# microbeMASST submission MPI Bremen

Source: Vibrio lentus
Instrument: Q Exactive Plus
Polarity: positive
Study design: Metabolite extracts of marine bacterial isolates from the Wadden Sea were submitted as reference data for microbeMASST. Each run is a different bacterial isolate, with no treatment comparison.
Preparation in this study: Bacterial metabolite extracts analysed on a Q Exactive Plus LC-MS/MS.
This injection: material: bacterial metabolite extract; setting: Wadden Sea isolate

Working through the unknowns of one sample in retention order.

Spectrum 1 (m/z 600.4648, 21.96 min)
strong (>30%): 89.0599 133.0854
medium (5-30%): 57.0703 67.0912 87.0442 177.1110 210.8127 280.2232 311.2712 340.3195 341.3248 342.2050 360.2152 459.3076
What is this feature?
[M+NH4]+ of C30H62O10; a weak lead is Polidocanol, CCCCCCCCCCCCOCCOCCOCCOCCOCCOCCOCCOCCOCCO or something close to it. This scan alone may not settle the call. (p = 0.54).
Ranked candidates for C30H62O10 [M+NH4]+: 0.54 Polidocanol, CCCCCCCCCCCCOCCOCCOCCOCCOCCOCCOCCOCCOCCO | 0.12 CCCCCCCCOCCOCCOCCOCCOCCOCCOCCOCCOCCOCCCC | 0.04 CCCCCCCOCCOCCOCCOCCOCCOCCOCCOCCOCCOCCCCC | 0.03 CCCCCCCCCCCCC(O)COCCOCCOCCOCCOCCOCCOCCOCCO | 0.27 not listed
Assigned peaks: 177.1110: C8H17O4+ | 133.0854: C6H13O3+ | 89.0599: C4H9O2+ | 87.0442: C4H7O2+ | 57.0703: C4H9+

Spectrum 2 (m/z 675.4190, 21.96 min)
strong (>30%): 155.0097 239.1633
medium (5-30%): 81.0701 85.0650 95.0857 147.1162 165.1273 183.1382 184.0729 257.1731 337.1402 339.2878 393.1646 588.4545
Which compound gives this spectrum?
Small ions: 165.1273 C11H17O+, 147.1162 C11H15+, 95.0857 C7H11+, 85.0650 C5H9O+, 81.0701 C6H9+.

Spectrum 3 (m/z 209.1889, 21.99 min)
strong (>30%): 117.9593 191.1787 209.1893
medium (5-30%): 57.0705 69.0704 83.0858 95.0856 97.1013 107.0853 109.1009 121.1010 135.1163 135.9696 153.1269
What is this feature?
Ion formula C14H25O+; adduct and structure open. (p = 1.00).
Assigned peaks: 209.1893: C14H25O+ precursor | 191.1787: C14H23+ (H2O lost) | 153.1269: C10H17O+ (C4H8 lost) | 135.1163: C10H15+ (C4H10O lost) | 121.1010: C9H13+ (C5H12O lost) | 109.1009: C8H13+ | 107.0853: C8H11+ | 97.1013: C7H13+ | 95.0856: C7H11+ | 83.0858: C6H11+ | 69.0704: C5H9+ | 57.0705: C4H9+

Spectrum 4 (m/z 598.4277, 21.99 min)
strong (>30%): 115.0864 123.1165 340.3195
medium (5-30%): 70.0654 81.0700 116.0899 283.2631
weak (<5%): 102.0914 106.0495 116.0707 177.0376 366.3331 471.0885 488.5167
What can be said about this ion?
Small ions: 123.1165 C9H15+, 115.0864 C5H11N2O+, 81.0700 C6H9+, 70.0654 C4H8N+.

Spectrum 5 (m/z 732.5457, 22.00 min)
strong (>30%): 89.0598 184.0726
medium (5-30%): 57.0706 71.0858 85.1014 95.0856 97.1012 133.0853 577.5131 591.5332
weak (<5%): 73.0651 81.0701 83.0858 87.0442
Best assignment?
Small ions: 97.1012 C7H13+, 95.0856 C7H11+, 89.0598 C4H9O2+, 85.1014 C6H13+, 71.0858 C5H11+.

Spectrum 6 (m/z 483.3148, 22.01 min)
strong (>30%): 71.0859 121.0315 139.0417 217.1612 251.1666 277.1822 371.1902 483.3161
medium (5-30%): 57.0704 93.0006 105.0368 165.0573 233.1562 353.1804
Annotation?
Ion formula probably C24H51O5S2+. (p = 0.56).
Ranked candidates for C24H50O5S2 [M+H]+: 0.09 CCCCC(CC)COCCS(=O)CCOCCS(=O)CCOCC(CC)CCCC (in silico) | 0.03 CCCCCCCCOCCS(=O)CCOCCS(=O)CCOCCCCCCCC (in silico) | 0.88 not listed
Assigned peaks: 483.3161: C24H51O5S2+ precursor | 371.1902: C16H35O5S2+ | 353.1804: C16H33O4S2+ | 277.1822: C14H29O3S+ | 251.1666: C12H27O3S+ | 233.1562: C12H25O2S+ | 217.1612: C12H25OS+ | 165.0573: C6H13O3S+ | 139.0417: C4H11O3S+ | 121.0315: C4H9O2S+ | 105.0368: C4H9OS+ | 93.0006: C2H5O2S+ | 71.0859: C5H11+ | 57.0704: C4H9+

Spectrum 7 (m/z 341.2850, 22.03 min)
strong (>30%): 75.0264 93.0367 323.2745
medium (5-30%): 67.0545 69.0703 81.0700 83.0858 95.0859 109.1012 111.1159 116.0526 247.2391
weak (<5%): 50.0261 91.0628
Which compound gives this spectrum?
Small ions: 109.1012 C8H13+, 95.0859 C7H11+, 83.0858 C6H11+, 81.0700 C6H9+, 69.0703 C5H9+, 67.0545 C5H7+.

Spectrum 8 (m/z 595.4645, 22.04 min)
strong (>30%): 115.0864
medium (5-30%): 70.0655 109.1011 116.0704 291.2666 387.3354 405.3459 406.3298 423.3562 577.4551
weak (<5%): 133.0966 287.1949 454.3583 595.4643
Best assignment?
Likely formula C34H62N2O6 ([M+H]+, ion C34H63N2O6+). (p = 0.78).
Assigned peaks: 595.4643: C34H63N2O6+ precursor | 577.4551: C34H61N2O5+ (H2O lost) | 423.3562: C25H47N2O3+ | 406.3298: C25H44NO3+ | 405.3459: C25H45N2O2+ | 387.3354: C25H43N2O+ | 116.0704: C5H10NO2+ | 115.0864: C5H11N2O+ | 109.1011: C8H13+ | 70.0655: C4H8N+

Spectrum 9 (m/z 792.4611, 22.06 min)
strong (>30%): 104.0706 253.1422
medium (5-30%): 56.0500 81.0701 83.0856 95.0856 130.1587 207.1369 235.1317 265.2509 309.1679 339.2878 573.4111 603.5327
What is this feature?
Small ions: 130.1587 C8H20N+, 104.0706 C4H10NO2+, 95.0856 C7H11+, 83.0856 C6H11+, 81.0701 C6H9+, 56.0500 C3H6N+.

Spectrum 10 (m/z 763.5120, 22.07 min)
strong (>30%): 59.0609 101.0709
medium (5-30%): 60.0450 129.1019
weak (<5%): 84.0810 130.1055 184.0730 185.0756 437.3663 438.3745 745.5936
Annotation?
Small ions: 129.1019 C6H13N2O+, 101.0709 C4H9N2O+, 59.0609 C2H7N2+.

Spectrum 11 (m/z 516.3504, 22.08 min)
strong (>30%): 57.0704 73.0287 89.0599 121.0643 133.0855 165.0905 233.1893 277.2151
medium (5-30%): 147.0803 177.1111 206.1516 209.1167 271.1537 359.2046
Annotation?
Likely formula C27H46O8 ([M+NH4]+, ion C27H50NO8+). (p = 0.84).
Ranked candidates for C27H46O8 [M+NH4]+: 0.16 CC(C)(C)CC(C)(C)c1ccc(OCCOCCOCCOCCOCCOCCOC=O)cc1 (in silico) | 0.84 not listed
Assigned peaks: 359.2046: C18H31O7+ | 277.2151: C18H29O2+ | 271.1537: C14H23O5+ | 233.1893: C16H25O+ | 209.1167: C12H17O3+ | 165.0905: C10H13O2+ | 147.0803: C10H11O+ | 121.0643: C8H9O+ | 73.0287: C3H5O2+ | 57.0704: C4H9+

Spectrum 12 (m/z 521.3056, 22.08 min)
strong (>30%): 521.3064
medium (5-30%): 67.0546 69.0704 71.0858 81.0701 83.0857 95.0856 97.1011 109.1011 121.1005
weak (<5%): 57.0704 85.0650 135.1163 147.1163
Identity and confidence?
Likely formula C27H46O8 ([M+Na]+, ion C27H46NaO8+). Another ion of the same compound would help confirm this. (p = 0.77).
Assigned peaks: 521.3064: C27H46NaO8+ precursor | 147.1163: C11H15+ | 135.1163: C10H15+ | 121.1005: C9H13+ | 109.1011: C8H13+ | 97.1011: C7H13+ | 95.0856: C7H11+ | 85.0650: C5H9O+ | 83.0857: C6H11+ | 81.0701: C6H9+ | 71.0858: C5H11+ | 69.0704: C5H9+ | 67.0546: C5H7+ | 57.0704: C4H9+

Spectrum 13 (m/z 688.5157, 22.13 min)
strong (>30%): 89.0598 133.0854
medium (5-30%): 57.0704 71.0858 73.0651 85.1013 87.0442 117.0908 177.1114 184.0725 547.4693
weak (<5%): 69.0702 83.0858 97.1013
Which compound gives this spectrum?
[M+NH4]+ of C34H70O12; a weak lead is CCCCCCCCCCCCOCCOCCOCCOCCOCCOCCOCCOCCOCCOCCOCCO or something close to it. Likely class: Organooxygen compounds. (p = 0.57).
Ranked candidates for C34H70O12 [M+NH4]+: 0.57 CCCCCCCCCCCCOCCOCCOCCOCCOCCOCCOCCOCCOCCOCCOCCO | 0.43 not listed
Assigned peaks: 184.0725: C9H12O4+• | 177.1114: C8H17O4+ | 133.0854: C6H13O3+ | 117.0908: C6H13O2+ | 97.1013: C7H13+ | 89.0598: C4H9O2+ | 87.0442: C4H7O2+ | 85.1013: C6H13+ | 83.0858: C6H11+ | 73.0651: C4H9O+ | 71.0858: C5H11+ | 57.0704: C4H9+

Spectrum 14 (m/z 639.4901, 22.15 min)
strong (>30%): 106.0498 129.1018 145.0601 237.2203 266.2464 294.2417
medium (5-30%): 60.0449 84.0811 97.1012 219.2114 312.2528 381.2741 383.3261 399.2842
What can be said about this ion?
Likely formula C36H66N2O7 ([M+H]+, ion C36H67N2O7+). Likely class: Carboxylic acids and derivatives. (p = 0.98).
Ranked candidates for C36H66N2O7 [M+H]+: 0.30 CC(C)CCCCCCCC=CCCC(=O)OC(CCCCCCCCCCC(C)C)CC(=O)NCC(=O)NC(CO)C(=O)O | 0.11 CCCCCC=CCCCCCCCC(=O)OC(CCCCCCCC)CCCCCCC(=O)NCC(=O)NC(CO)C(=O)O | 0.59 not listed
Assigned peaks: 399.2842: C21H39N2O5+ | 383.3261: C22H43N2O3+ | 381.2741: C21H37N2O4+ | 312.2528: C18H34NO3+ | 294.2417: C18H32NO2+ | 266.2464: C17H32NO+ | 237.2203: C16H29O+ | 219.2114: C16H27+ | 145.0601: C5H9N2O3+ | 129.1018: C6H13N2O+ | 106.0498: C3H8NO3+ | 97.1012: C7H13+ | 84.0811: C5H10N+ | 60.0449: C2H6NO+

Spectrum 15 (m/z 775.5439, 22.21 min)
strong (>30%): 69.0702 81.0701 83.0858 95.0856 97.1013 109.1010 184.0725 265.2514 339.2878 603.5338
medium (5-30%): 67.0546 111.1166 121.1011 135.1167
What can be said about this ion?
Small ions: 135.1167 C10H15+, 121.1011 C9H13+, 111.1166 C8H15+, 109.1010 C8H13+, 97.1013 C7H13+, 95.0856 C7H11+, 83.0858 C6H11+, 81.0701 C6H9+, 69.0702 C5H9+, 67.0546 C5H7+.

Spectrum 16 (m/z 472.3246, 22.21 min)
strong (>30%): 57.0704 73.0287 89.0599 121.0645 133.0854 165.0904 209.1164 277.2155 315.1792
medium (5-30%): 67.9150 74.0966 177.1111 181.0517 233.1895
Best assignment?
Likely formula C25H42O7 ([M+NH4]+, ion C25H46NO7+). Likely class: Benzene and substituted derivatives. (p = 0.80).
Ranked candidates for C25H42O7 [M+NH4]+: 0.17 CC(C)(C)CC(C)(C)c1ccc(OCCOCCOCCOCCOCCOC=O)cc1 (in silico) | 0.83 not listed
Assigned peaks: 315.1792: C16H27O6+ | 277.2155: C18H29O2+ | 233.1895: C16H25O+ | 209.1164: C12H17O3+ | 165.0904: C10H13O2+ | 121.0645: C8H9O+ | 73.0287: C3H5O2+ | 57.0704: C4H9+

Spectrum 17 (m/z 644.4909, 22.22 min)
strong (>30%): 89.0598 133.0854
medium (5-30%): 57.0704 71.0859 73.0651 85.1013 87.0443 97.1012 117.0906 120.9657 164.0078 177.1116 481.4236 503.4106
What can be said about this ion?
[M+NH4]+ of C32H66O11; a weak lead is CCCCCCCCCCCCOCCOCCOCCOCCOCCOCCOCCOCCOCCOCCO or something close to it. Likely class: Organooxygen compounds. (p = 0.52).
Ranked candidates for C32H66O11 [M+NH4]+: 0.52 CCCCCCCCCCCCOCCOCCOCCOCCOCCOCCOCCOCCOCCOCCO | 0.48 not listed
Assigned peaks: 481.4236: C30H57O4+ | 177.1116: C8H17O4+ | 133.0854: C6H13O3+ | 117.0906: C6H13O2+ | 97.1012: C7H13+ | 89.0598: C4H9O2+ | 87.0443: C4H7O2+ | 85.1013: C6H13+ | 73.0651: C4H9O+ | 71.0859: C5H11+ | 57.0704: C4H9+

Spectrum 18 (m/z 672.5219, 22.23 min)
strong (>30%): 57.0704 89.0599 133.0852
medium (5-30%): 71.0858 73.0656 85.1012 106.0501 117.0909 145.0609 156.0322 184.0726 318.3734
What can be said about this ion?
[M+NH4]+ of C34H70O11; a weak lead is CCCCCCCCCCCCCCOCCOCCOCCOCCOCCOCCOCCOCCOCCOCCO or something close to it. Likely class: Organooxygen compounds. (p = 0.53).
Ranked candidates for C34H70O11 [M+NH4]+: 0.40 CCCCCCCCCCCCCCOCCOCCOCCOCCOCCOCCOCCOCCOCCOCCO | 0.60 not listed
Assigned peaks: 133.0852: C6H13O3+ | 117.0909: C6H13O2+ | 89.0599: C4H9O2+ | 85.1012: C6H13+ | 73.0656: C4H9O+ | 71.0858: C5H11+ | 57.0704: C4H9+

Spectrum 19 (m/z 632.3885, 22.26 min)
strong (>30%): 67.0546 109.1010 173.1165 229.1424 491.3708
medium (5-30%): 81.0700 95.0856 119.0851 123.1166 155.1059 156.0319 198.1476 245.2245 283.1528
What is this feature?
Ion formula probably C34H59KNO7+. Another ion of the same compound would help confirm this. (p = 0.51).
Assigned peaks: 491.3708: C30H51O5+ | 283.1528: C15H23O5+ | 229.1424: C12H21O4+ | 173.1165: C9H17O3+ | 155.1059: C9H15O2+ | 123.1166: C9H15+ | 119.0851: C9H11+ | 109.1010: C8H13+ | 95.0856: C7H11+ | 81.0700: C6H9+ | 67.0546: C5H7+

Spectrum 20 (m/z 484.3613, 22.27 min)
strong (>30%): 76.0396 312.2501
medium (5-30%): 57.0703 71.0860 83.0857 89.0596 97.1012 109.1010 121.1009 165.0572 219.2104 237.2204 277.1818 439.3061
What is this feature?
Likely formula C27H49NO6 ([M+H]+, ion C27H50NO6+). (p = 0.75).
Assigned peaks: 439.3061: C25H43O6+ (C2H7N lost) | 237.2204: C16H29O+ | 219.2104: C16H27+ | 165.0572: C12H7N+• | 121.1009: C9H13+ | 109.1010: C8H13+ | 97.1012: C7H13+ | 83.0857: C6H11+ | 76.0396: C2H6NO2+ | 71.0860: C5H11+ | 57.0703: C4H9+

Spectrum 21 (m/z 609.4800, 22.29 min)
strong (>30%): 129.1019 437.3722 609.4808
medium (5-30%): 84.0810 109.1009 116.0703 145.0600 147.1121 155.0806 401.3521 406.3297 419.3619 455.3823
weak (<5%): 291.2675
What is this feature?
Ion formula probably C35H65N2O6+. (p = 0.77).
Assigned peaks: 609.4808: C35H65N2O6+ precursor | 455.3823: C26H51N2O4+ | 437.3722: C26H49N2O3+ | 419.3619: C26H47N2O2+ | 406.3297: C25H44NO3+ | 401.3521: C26H45N2O+ | 291.2675: C20H35O+ | 155.0806: C7H11N2O2+ | 147.1121: C6H15N2O2+ | 145.0600: C5H9N2O3+ | 129.1019: C6H13N2O+ | 116.0703: C5H10NO2+ | 109.1009: C8H13+ | 84.0810: C5H10N+

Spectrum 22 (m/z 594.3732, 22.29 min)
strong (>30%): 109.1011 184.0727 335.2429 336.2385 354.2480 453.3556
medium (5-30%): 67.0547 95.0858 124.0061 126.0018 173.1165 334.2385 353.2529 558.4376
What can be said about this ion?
Ion formula probably C29H57NO9P+. Likely class: Glycerophospholipids. (p = 0.78).
Assigned peaks: 453.3556: C27H49O5+ | 336.2385: C16H34NO6+ | 335.2429: C17H35O6+ | 184.0727: C5H15NO4P+ | 173.1165: C9H17O3+ | 109.1011: C8H13+ | 95.0858: C7H11+ | 67.0547: C5H7+

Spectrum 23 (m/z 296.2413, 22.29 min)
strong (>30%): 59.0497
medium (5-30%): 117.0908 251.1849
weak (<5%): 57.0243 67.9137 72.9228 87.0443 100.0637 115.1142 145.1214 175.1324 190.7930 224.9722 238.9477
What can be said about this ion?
Ion formula probably C14H34NO5+. (p = 0.71).
Ranked candidates for C14H30O5 [M+NH4]+: 0.27 CCOCC(C)OCC(C)OCC(C)OCC(C)O | 0.08 2-[2-[2-(2-ethoxypropoxy)propoxy]propoxy]propan-1-ol, CCOC(C)COC(C)COC(C)COC(C)CO | 0.03 CCOCCCOCCCOCCCOCCCO (in silico) | 0.62 not listed
Assigned peaks: 251.1849: C12H27O5+ (C2H7N lost) | 117.0908: C6H13O2+ | 59.0497: C3H7O+

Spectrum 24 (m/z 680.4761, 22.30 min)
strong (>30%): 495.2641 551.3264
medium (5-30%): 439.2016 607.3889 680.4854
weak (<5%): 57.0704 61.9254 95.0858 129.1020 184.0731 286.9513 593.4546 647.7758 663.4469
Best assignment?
Tentatively Tris(2,4-di-tert-butylphenyl)phosphate, CC(C)(C)c1ccc(OP(=O)(Oc2ccc(C(C)(C)C)cc2C(C)(C)C)Oc2ccc(C(C)(C)C)cc2C(C)(C)C)c(C(C)(C)C)c1 (C42H63O4P, [M+NH4]+). Likely class: Organic phosphoric acids and derivatives. (p = 0.63).
Ranked candidates for C42H63O4P [M+NH4]+: 0.63 Tris(2,4-di-tert-butylphenyl)phosphate, CC(C)(C)c1ccc(OP(=O)(Oc2ccc(C(C)(C)C)cc2C(C)(C)C)Oc2ccc(C(C)(C)C)cc2C(C)(C)C)c(C(C)(C)C)c1 | 0.37 not listed
Assigned peaks: 680.4854: C42H67NO4P+ precursor | 607.3889: C38H56O4P+ (C4H11N lost) | 551.3264: C34H48O4P+ | 495.2641: C30H40O4P+ | 439.2016: C26H32O4P+

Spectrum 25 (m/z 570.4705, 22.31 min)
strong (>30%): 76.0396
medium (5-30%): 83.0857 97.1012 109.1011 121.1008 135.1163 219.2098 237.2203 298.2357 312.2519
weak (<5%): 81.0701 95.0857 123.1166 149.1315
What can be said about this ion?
Likely formula C33H63NO6 ([M+H]+, ion C33H64NO6+). Likely class: Carboxylic acids and derivatives. (p = 0.80).
Assigned peaks: 312.2519: C18H34NO3+ | 237.2203: C16H29O+ | 219.2098: C16H27+ | 149.1315: C11H17+ | 135.1163: C10H15+ | 123.1166: C9H15+ | 121.1008: C9H13+ | 109.1011: C8H13+ | 97.1012: C7H13+ | 95.0857: C7H11+ | 83.0857: C6H11+ | 81.0701: C6H9+ | 76.0396: C2H6NO2+

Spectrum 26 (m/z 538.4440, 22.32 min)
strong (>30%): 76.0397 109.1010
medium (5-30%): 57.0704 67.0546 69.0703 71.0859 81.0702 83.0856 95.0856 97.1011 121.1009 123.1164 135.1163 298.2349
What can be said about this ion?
Likely formula C32H59NO5 ([M+H]+, ion C32H60NO5+). Likely class: Carboxylic acids and derivatives. (p = 0.98).
Ranked candidates for C32H59NO5 [M+H]+: 0.24 CCCCCC=CC(CCCCCCC(=O)NCC(=O)O)OC(=O)CCCCCCCCCCCCCC | 0.05 CC(C)CCCCCCCC=CCCC(=O)OC(CCCCCCCCCC(C)C)CC(=O)NCC(=O)O (in silico) | 0.71 not listed
Assigned peaks: 135.1163: C10H15+ | 123.1164: C9H15+ | 121.1009: C9H13+ | 109.1010: C8H13+ | 97.1011: C7H13+ | 95.0856: C7H11+ | 83.0856: C6H11+ | 81.0702: C6H9+ | 76.0397: C2H6NO2+ | 71.0859: C5H11+ | 69.0703: C5H9+ | 67.0546: C5H7+ | 57.0704: C4H9+

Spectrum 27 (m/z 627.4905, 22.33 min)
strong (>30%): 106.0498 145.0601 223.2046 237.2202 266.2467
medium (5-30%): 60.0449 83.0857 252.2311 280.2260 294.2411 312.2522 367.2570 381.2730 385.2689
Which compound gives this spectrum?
Likely formula C35H66N2O7 ([M+H]+, ion C35H67N2O7+). Likely class: Carboxylic acids and derivatives. (p = 1.00).
Ranked candidates for C35H66N2O7 [M+H]+: 0.09 CCCCCCCCCCCCCCC(=O)OC(CCCCCCC)CCCCCCC(=O)NCC(=O)NC(CO)C(=O)O | 0.05 NAGlySer 14:0/16:0, CCCCCCCCCCCCCC(=O)OC(CCCCCCCC)CCCCCCC(=O)NCC(=O)NC(CO)C(=O)O | 0.03 CC(C)CCCCCCCCCCC(=O)OC(CCCCCCCCCCC(C)C)CC(=O)NCC(=O)NC(CO)C(=O)O (in silico) | 0.83 not listed
Assigned peaks: 385.2689: C20H37N2O5+ | 381.2730: C21H37N2O4+ | 312.2522: C18H34NO3+ | 280.2260: C17H30NO2+ | 266.2467: C17H32NO+ | 252.2311: C16H30NO+ | 237.2202: C16H29O+ | 223.2046: C15H27O+ | 145.0601: C5H9N2O3+ | 106.0498: C3H8NO3+ | 83.0857: C6H11+ | 60.0449: C2H6NO+

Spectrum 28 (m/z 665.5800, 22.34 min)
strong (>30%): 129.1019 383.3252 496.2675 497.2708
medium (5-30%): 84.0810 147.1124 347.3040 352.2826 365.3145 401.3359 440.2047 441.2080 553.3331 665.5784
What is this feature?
Likely formula C40H76N2O5 ([M+H]+, ion C40H77N2O5+). Likely class: Carboxylic acids and derivatives. This scan alone may not settle the call. (p = 0.86).
Ranked candidates for C40H76N2O5 [M+H]+: 0.15 CCCCCCCCCCCCCC(CC(=O)NC(CCCN)C(=O)O)OC(=O)CCCCCCCCCC1CC1CCCCCC | 0.06 CCCCCCC=CCCCCCCCC(=O)OC(CCCCCCCCCC)CCCCCCCC(=O)NC(CCCN)C(=O)O | 0.05 CCCCCCCCCC=CCCCCCCCC(=O)OC(CCCCCCCC)CCCCCCC(=O)NC(CCCN)C(=O)O | 0.74 not listed
Assigned peaks: 665.5784: C40H77N2O5+ precursor | 401.3359: C22H45N2O4+ | 383.3252: C22H43N2O3+ | 365.3145: C22H41N2O2+ | 347.3040: C22H39N2O+ | 147.1124: C6H15N2O2+ | 129.1019: C6H13N2O+ | 84.0810: C5H10N+

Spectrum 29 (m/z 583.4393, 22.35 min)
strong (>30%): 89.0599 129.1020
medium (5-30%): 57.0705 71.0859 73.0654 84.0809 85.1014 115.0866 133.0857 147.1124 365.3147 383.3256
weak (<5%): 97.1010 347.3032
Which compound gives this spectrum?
Small ions: 147.1124 C6H15N2O2+, 133.0857 C6H13O3+, 129.1020 C6H13N2O+, 115.0866 C5H11N2O+, 89.0599 C4H9O2+, 85.1014 C6H13+, 84.0809 C5H10N+, 71.0859 C5H11+.
